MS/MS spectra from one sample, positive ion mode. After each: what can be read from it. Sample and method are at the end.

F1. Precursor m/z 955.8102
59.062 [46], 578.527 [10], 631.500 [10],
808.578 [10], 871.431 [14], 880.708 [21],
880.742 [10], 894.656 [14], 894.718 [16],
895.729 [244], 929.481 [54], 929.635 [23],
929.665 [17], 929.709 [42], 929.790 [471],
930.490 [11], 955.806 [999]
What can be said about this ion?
Tentative composition C59H107N2O7+. Another ion of the same compound would help confirm this. (p = 0.79). Observed at 546 s.
Assigned peaks: 955.806 precursor; 929.790 C57H105N2O7+ (loss of C2H2)

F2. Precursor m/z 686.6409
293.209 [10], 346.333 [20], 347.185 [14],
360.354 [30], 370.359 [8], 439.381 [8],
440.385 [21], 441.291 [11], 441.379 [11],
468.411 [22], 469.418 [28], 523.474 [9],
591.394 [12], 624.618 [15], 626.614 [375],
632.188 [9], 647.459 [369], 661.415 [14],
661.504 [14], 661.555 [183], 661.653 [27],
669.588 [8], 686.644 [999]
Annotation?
Composition C43H85NNaO3+; not identified further. Another ion of the same compound would help confirm this. Observed at 547 s.

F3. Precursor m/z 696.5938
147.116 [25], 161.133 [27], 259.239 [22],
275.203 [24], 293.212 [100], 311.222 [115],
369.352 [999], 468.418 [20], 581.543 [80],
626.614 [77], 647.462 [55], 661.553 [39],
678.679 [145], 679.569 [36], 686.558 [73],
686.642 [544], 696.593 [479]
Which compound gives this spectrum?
Ion C45H78NO4+, likely [M+NH4]+ of C45H74O4; structure open. This scan alone may not settle the call. (p = 0.85). Observed at 547 s.
Assigned peaks: 696.593 precursor; 369.352 C27H45+; 311.222 C18H31O4+; 293.212 C18H29O3+

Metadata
Sample origin: Mus musculus
Run details: time: 10 months; treatment: maternal Western high-fat diet, no BPA; material: plasma
Data set: Metabolomics Workbench ST000670 - GNPS - Exposure to high fat diets and bisphenol
Accession: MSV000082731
